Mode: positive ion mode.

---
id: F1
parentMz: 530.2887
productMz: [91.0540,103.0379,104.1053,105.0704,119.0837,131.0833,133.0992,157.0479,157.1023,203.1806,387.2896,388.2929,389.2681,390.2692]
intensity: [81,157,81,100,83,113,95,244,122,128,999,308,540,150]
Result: Ion formula probably C26H45NO8P+. Class: Glycerophospholipids. Confidence 0.87. RT 7.0 min.
Fragment ions: 389.2681 C24H37O4+ (C2H8NO4P lost); 387.2896 C25H39O3+ (CH6NO5P lost); 157.0479 C7H9O4+; 105.0704 C8H9+; 103.0379 C4H7O3+; 91.0540 C7H7+

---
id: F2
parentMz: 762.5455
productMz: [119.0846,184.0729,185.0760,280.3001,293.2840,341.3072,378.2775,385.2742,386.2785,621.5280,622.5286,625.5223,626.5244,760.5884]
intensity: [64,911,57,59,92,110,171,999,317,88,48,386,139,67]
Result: Ion formula probably C44H77NO7P+. Class: Glycerophospholipids. Confidence 0.85. RT 9.8 min.
Fragment ions: 622.5286 C38H73NO3P+ (C6H4O4 lost); 341.3072 C24H39N+•; 293.2840 C20H37O+; 280.3001 C19H38N+; 184.0729 C5H15NO4P+; 119.0846 C9H11+

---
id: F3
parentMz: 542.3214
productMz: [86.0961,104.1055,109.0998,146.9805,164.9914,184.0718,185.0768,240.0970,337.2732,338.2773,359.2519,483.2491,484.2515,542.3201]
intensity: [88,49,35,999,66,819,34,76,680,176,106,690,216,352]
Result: C26H50NNaO7P+; most likely C26H50NO7P as [M+Na]+. No structure assigned. Confidence 0.84. RT 6.7 min.
Fragment ions: 483.2491 C23H41NaO7P+ (C3H9N lost); 337.2732 C21H37O3+; 164.9914 C2H7NaO5P+; 146.9805 C2H5NaO4P+; 86.0961 C5H12N+

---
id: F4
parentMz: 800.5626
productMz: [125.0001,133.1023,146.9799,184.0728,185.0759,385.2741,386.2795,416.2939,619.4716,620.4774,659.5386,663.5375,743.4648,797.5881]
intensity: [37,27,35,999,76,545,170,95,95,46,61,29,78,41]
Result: Ion formula probably C45H80NNaO7P+. Another ion of the same compound would help confirm this. Confidence 0.75. RT 9.4 min.
Fragment ions: 416.2939 C29H38NO+; 385.2741 C25H37O3+

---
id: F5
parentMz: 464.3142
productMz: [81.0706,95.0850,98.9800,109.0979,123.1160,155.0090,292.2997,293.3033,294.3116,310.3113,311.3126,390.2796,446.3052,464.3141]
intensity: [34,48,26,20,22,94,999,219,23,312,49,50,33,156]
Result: Tentatively the lipid LPE O-18:2 (C23H46NO6P, [M+H]+). This scan alone may not settle the call. Confidence 0.52. RT 7.3 min.
Fragment ions: 464.3141 precursor; 292.2997 C20H38N+ (C3H9O6P lost); 155.0090 C3H8O5P+; 95.0850 C7H11+

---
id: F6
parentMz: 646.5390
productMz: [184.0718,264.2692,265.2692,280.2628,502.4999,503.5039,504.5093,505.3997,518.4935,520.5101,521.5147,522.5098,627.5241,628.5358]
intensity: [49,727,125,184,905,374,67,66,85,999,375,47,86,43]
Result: Reads as inorganic or metal-containing ion. Confidence 0.80. RT 8.4 min.

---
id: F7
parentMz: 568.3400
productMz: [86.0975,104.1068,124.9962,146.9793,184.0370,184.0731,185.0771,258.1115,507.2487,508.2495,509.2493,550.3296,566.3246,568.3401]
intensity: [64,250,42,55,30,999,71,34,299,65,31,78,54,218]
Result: Likely the lipid LPC 22:6 (C30H50NO7P, [M+H]+). Confidence 0.81. RT 6.8 min.
Fragment ions: 568.3401 precursor; 550.3296 C30H49NO6P+ (H2O lost); 184.0731 C5H15NO4P+; 104.1068 C5H14NO+

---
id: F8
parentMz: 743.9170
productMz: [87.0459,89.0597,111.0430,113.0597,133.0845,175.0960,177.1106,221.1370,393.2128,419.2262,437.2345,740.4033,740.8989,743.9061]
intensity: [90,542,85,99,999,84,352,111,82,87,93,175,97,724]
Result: Small ions: 113.0597 C6H9O2+, 89.0597 C4H9O2+. Possible markers: 89.0597 (polyethylene glycol unit). No formula scored well. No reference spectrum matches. RT 4.6 min.

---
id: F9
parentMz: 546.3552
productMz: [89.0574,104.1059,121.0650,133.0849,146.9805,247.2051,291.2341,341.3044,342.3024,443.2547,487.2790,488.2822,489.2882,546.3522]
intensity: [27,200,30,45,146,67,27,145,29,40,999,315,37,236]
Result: Tentatively the lipid LPC 18:0 (C26H54NO7P, [M+Na]+). Confidence 0.54. RT 7.6 min.
Fragment ions: 546.3522 precursor; 487.2790 C23H45NaO7P+ (C3H9N lost); 341.3044 C21H41O3+; 247.2051 C17H27O+; 146.9805 C2H5NaO4P+; 104.1059 C5H14NO+

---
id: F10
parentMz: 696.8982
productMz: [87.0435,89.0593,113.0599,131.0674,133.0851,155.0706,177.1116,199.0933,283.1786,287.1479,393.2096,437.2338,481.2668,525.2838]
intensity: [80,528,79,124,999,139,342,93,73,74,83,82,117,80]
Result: Small ions: 155.0706 C8H11O3+, 113.0599 C6H9O2+, 89.0593 C4H9O2+, 87.0435 C4H7O2+. Possible markers: 89.0593 (polyethylene glycol unit). No formula scored well. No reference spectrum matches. RT 4.5 min.

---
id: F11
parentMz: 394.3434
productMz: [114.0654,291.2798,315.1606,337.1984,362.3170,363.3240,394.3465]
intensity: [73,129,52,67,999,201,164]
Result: Precursor loses CH4O to 362.3170. Small ions: 114.0654 C4H8N3O+. Ranked ion formulas (unconfirmed): C23H44N3O2+, score 0.48. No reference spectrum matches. RT 8.1 min.

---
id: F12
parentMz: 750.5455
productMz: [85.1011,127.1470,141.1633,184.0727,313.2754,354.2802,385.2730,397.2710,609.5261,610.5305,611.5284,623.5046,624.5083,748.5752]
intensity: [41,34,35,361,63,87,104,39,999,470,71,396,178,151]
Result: Composition C43H77NO7P+; not identified further. Class: Glycerophospholipids. Confidence 0.99. RT 9.4 min.
Fragment ions: 623.5046 C41H67O4+ (C2H10NO3P lost); 385.2730 C25H37O3+; 184.0727 C5H15NO4P+; 85.1011 C6H13+

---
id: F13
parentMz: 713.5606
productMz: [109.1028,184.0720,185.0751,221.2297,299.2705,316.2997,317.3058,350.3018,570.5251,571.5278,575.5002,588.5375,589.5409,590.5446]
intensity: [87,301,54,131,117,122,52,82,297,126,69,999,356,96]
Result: Ranked ion formulas (unconfirmed): C40H78N2O6P+, score 0.34. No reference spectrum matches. RT 9.1 min.

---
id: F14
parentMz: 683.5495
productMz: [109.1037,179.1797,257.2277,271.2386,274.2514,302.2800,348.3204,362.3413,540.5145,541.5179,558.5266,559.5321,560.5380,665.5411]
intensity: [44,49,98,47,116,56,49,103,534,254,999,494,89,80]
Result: Reads as inorganic or metal-containing ion. This scan alone may not settle the call. Confidence 0.56. RT 9.0 min.

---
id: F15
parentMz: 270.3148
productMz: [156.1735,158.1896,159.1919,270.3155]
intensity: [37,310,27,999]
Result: Likely Dimethyldioctylammonium, CCCCCCCC[N+](C)(C)CCCCCCCC (C18H40N, [M]+). Class: Organonitrogen compounds. Confidence 0.83. RT 6.7 min.
Fragment ions: 270.3155 precursor; 158.1896 C10H24N+ (C8H16 lost); 156.1735 C10H22N+ (C8H18 lost)
Possible structures for C18H40N [M]+ (probability): Dimethyldioctylammonium, CCCCCCCC[N+](C)(C)CCCCCCCC (0.83); something else (0.17)

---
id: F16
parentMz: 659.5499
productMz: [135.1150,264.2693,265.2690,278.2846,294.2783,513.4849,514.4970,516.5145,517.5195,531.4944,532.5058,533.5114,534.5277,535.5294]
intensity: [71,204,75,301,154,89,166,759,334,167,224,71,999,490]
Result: C37H76N2O5P+; most likely C37H75N2O5P as [M+H]+. No structure assigned. Confidence 0.76. RT 9.1 min.
Fragment ions: 532.5058 C35H66NO2+ (C2H10NO3P lost); 516.5145 C35H66NO+ (C2H10NO4P lost); 514.4970 C35H64NO+ (C2H12NO4P lost); 294.2783 C19H36NO+; 278.2846 C19H36N+; 264.2693 C18H34N+
Possible structures for C37H75N2O5P [M+H]+ (probability): CCCCCCCCCCCCCC=CC(O)C(COP(=O)(O)CCN)NC(=O)CCCCCCCCCCCCCCCC (in silico) (0.13); CCCCCCCCCCCCCCC=CC(O)C(COP(=O)(O)CCN)NC(=O)CCCCCCCCCCCCCCC (in silico) (0.03); something else (0.84)

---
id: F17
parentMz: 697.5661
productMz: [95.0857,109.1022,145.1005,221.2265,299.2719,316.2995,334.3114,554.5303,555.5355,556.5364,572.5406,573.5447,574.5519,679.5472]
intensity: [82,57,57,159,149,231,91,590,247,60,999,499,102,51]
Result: Small ions: 145.1005 C11H13+, 95.0857 C7H11+. No formula scored well. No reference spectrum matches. RT 9.7 min.

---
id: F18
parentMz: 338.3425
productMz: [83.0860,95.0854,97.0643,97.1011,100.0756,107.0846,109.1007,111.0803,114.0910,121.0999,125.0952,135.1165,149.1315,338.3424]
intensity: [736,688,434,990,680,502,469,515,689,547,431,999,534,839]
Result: C22H44NO+; most likely C22H43NO as [M+H]+. No structure assigned. Confidence 0.96. RT 9.8 min.
Fragment ions: 338.3424 precursor; 149.1315 C11H17+ (C11H27NO lost); 135.1165 C10H15+; 125.0952 C8H13O+; 121.0999 C9H13+; 114.0910 C6H12NO+; 111.0803 C7H11O+; 109.1007 C8H13+; 107.0846 C8H11+; 100.0756 C5H10NO+; 97.1011 C7H13+; 97.0643 C6H9O+; 95.0854 C7H11+; 83.0860 C6H11+

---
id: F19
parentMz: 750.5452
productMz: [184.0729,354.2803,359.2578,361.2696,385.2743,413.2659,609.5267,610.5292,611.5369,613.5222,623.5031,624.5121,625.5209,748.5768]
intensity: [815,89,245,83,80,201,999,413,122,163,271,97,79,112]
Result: Ion formula probably C43H77NO7P+. Class: Glycerophospholipids. Confidence 0.79. RT 9.7 min.
Fragment ions: 624.5121 C37H71NO4P+ (C6H6O3 lost); 623.5031 C41H67O4+ (C2H10NO3P lost); 611.5369 C41H71O3+ (C2H6NO4P lost); 359.2578 C23H35O3+; 184.0729 C5H15NO4P+

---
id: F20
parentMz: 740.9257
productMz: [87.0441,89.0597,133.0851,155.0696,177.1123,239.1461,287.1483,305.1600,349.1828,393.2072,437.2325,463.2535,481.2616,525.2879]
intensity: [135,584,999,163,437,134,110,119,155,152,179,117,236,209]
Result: Small ions: 89.0597 C4H9O2+, 87.0441 C4H7O2+. Possible markers: 89.0597 (polyethylene glycol unit). No formula scored well. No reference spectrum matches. RT 4.5 min.

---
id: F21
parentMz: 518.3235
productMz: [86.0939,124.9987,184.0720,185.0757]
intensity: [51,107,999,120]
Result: Likely the lipid LPC 18:3 (C26H48NO7P, [M+H]+). Confidence 0.85. RT 6.4 min.
Fragment ions: 184.0720 C5H15NO4P+; 124.9987 C2H6O4P+

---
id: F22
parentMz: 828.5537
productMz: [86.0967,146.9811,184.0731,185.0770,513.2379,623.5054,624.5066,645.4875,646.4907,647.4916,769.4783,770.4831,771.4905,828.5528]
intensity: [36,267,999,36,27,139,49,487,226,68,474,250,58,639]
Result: Ion formula probably C46H80NNaO8P+. Class: Glycerophospholipids. Confidence 0.89. RT 9.7 min.
Fragment ions: 828.5528 precursor; 771.4905 C43H73NaO8P+ (C3H7N lost); 770.4831 C43H72NaO8P+•; 769.4783 C43H71NaO8P+ (C3H9N lost); 645.4875 C43H65O4+ (C3H15NNaO4P lost); 146.9811 C2H5NaO4P+

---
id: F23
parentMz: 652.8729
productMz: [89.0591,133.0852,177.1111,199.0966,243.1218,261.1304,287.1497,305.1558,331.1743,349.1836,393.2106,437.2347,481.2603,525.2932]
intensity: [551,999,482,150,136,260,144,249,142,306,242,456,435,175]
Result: Small ions: 89.0591 C4H9O2+. Possible markers: 89.0591 (polyethylene glycol unit). No formula scored well. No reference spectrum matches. RT 4.4 min.

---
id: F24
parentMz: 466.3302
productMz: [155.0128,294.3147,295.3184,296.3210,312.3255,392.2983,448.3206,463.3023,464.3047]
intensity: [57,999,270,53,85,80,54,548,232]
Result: C23H49NO6P+; most likely C23H48NO6P as [M+H]+. No structure assigned. RT 7.7 min.

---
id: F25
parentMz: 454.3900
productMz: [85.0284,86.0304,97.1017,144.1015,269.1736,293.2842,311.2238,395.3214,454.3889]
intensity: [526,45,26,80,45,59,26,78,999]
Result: Tentatively the lipid CAR 20:1 (C27H52NO4, [M]+). Confidence 0.61. RT 8.2 min.
Fragment ions: 454.3889 precursor; 293.2842 C20H37O+ (C7H15NO3 lost); 269.1736 C15H25O4+ (C12H27N lost); 144.1015 C7H14NO2+; 97.1017 C7H13+; 85.0284 C4H5O2+

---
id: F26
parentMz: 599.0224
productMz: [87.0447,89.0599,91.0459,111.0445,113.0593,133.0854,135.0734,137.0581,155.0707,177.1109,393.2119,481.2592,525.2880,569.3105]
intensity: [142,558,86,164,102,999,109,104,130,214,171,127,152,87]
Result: Small ions: 155.0707 C8H11O3+, 111.0445 C6H7O2+, 89.0599 C4H9O2+, 87.0447 C4H7O2+. Possible markers: 89.0599 (polyethylene glycol unit). No formula scored well. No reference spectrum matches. RT 4.7 min.

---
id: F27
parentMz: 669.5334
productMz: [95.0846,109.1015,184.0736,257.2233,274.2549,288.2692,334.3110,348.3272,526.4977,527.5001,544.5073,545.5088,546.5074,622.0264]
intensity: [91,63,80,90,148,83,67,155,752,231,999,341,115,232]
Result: Small ions: 109.1015 C8H13+, 95.0846 C7H11+. No formula scored well. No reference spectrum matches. RT 7.9 min.

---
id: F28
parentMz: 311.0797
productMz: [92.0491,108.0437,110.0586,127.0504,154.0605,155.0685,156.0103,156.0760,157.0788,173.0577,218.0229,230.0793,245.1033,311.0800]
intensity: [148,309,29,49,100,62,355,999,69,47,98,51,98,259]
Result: Likely Sulfadimethoxine, COc1cc(NS(=O)(=O)c2ccc(N)cc2)nc(OC)n1 (C12H14N4O4S, [M+H]+). Class: Benzene and substituted derivatives. Confidence 0.79. RT 4.3 min.
Fragment ions: 311.0800 precursor; 245.1033 C12H13N4O2+ (H2O2S lost); 218.0229 C6H8N3O4S+ (piece *S(=O)(=O)Nc1cc(OC)nc(OC)n1); 156.0760 C6H10N3O2+ (piece *Nc1cc(OC)nc(OC)n1); 156.0103 C6H6NO2S+ (piece *S(=O)(=O)c1ccc(N)cc1); 154.0605 C6H8N3O2+ (piece *Nc1cc(OC)nc(OC)n1); 127.0504 C5H7N2O2+ (C7H8N2O2S lost); 108.0437 C6H6NO+; 92.0491 C6H6N+ (piece *c1ccc(N)cc1)
Possible structures for C12H14N4O4S [M+H]+ (probability): Sulfadimethoxine, COc1cc(NS(=O)(=O)c2ccc(N)cc2)nc(OC)n1 (0.79); sulphamoprine, COc1cc(OC)nc(NS(=O)(=O)c2ccc(N)cc2)n1 (0.09); Sulfadoxine, COc1ncnc(NS(=O)(=O)c2ccc(N)cc2)c1OC (0.05); something else (0.07)

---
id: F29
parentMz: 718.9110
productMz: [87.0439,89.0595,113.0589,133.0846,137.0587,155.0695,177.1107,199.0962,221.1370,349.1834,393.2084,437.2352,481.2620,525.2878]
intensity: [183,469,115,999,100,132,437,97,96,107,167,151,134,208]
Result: Small ions: 89.0595 C4H9O2+, 87.0439 C4H7O2+. Possible markers: 89.0595 (polyethylene glycol unit). No formula scored well. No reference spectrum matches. RT 4.5 min.

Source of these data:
Source given for the study: food metagenome
MS platform: maXis
Run details: material: Pork_bacon_NS_as_to_fresh_smoked_or_cured_cooked; method: C18 reverse phase UHPLC, ESI positive, Bruker maXis impact HD; setting: solid material, frozen; extract: ethanol-water (19:1)
Title: GFOP - Food - Beverage - Data set 1
